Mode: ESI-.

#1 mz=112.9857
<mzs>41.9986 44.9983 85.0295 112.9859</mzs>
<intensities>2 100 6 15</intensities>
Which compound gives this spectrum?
Ion formula probably C2F3O2-. Much of the strong signal is not assigned to this ion.

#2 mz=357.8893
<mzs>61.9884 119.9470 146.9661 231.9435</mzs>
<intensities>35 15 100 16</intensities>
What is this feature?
Likely inorganic or metal-containing ion.

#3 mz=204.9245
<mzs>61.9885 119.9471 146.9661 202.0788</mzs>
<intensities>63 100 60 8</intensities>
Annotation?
Likely inorganic or metal-containing ion.

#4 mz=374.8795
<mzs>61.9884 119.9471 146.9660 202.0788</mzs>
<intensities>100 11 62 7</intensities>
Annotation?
Likely inorganic or metal-containing ion.

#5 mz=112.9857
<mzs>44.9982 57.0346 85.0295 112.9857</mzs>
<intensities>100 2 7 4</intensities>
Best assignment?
Ion formula probably C2F3O2-. Much of the strong signal is not assigned to this ion.

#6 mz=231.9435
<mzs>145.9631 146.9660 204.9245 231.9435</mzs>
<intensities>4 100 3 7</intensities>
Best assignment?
Reads as salt cluster ion (N3O9Na2-). A better scan would help confirm this.

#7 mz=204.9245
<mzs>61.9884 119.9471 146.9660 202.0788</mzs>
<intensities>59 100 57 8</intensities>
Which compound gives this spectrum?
Likely inorganic or metal-containing ion.

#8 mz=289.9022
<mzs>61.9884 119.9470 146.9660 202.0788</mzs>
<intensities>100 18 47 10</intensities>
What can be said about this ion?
Likely inorganic or metal-containing ion.

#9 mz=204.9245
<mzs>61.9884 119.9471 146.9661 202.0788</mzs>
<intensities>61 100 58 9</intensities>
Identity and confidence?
Likely inorganic or metal-containing ion.

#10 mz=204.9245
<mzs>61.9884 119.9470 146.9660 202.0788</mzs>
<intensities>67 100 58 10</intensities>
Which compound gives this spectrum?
Likely inorganic or metal-containing ion.

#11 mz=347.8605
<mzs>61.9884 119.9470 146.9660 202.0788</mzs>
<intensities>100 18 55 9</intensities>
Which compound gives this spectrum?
Likely inorganic or metal-containing ion.

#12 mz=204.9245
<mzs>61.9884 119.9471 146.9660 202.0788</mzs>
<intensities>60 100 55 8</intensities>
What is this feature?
Likely inorganic or metal-containing ion.

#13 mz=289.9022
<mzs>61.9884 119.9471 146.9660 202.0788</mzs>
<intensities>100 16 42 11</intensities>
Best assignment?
Likely inorganic or metal-containing ion.

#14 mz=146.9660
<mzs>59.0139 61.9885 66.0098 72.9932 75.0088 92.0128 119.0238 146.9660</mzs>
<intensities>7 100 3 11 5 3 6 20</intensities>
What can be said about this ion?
No formula scored well. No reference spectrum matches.

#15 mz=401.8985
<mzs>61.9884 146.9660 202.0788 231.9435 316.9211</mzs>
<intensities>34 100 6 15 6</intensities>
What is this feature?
Reads as salt cluster ion (N5O15Na4-).

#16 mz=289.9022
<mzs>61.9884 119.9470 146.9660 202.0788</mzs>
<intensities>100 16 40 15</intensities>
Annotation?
Likely inorganic or metal-containing ion.

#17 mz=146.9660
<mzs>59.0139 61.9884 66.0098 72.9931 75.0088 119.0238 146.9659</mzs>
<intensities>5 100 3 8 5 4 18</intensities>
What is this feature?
No formula scored well. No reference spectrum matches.

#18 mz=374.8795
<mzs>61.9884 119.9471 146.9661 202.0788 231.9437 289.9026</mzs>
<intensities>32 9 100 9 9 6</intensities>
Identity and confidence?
Likely inorganic or metal-containing ion.

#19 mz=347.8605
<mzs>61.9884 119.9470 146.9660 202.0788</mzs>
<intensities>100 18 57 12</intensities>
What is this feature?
Likely inorganic or metal-containing ion.

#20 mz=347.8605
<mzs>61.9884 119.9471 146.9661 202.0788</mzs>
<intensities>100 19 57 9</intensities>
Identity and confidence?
Likely inorganic or metal-containing ion.

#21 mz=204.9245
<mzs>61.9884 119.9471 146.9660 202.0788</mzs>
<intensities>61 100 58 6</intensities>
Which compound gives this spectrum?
Likely inorganic or metal-containing ion.

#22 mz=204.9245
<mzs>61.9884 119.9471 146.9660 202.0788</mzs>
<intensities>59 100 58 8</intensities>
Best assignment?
Likely inorganic or metal-containing ion.

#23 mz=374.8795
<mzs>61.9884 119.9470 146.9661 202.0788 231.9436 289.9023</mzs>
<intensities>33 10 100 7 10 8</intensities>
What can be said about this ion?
Likely inorganic or metal-containing ion.

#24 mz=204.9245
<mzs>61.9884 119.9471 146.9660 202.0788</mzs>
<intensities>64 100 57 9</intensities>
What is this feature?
Likely inorganic or metal-containing ion.

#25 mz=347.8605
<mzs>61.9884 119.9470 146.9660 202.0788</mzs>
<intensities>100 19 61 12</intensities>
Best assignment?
Likely inorganic or metal-containing ion.

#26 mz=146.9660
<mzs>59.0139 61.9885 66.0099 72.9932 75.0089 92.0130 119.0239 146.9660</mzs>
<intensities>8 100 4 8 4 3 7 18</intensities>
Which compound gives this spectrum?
No formula scored well. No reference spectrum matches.

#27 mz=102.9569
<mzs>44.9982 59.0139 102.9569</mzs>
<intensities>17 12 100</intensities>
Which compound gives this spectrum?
Reads as salt cluster ion (CHO2ClNa-). A better scan would help confirm this.

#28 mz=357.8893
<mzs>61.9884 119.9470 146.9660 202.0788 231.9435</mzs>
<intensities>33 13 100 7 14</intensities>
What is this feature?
Likely inorganic or metal-containing ion.

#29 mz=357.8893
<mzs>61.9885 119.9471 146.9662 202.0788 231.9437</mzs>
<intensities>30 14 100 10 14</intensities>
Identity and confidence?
Likely inorganic or metal-containing ion.

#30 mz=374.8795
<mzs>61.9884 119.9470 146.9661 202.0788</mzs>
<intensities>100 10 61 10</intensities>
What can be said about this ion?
Likely inorganic or metal-containing ion.

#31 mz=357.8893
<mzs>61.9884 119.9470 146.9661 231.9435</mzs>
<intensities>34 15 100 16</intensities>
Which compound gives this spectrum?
Likely inorganic or metal-containing ion.

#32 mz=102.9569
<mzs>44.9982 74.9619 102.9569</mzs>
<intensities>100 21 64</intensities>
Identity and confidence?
Reads as salt cluster ion (CHO2ClNa-).

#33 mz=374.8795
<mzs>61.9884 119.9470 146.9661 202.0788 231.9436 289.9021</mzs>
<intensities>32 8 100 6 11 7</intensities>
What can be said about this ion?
Likely inorganic or metal-containing ion.

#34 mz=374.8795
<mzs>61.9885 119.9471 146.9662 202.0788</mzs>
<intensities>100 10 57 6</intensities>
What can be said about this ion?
Likely inorganic or metal-containing ion.
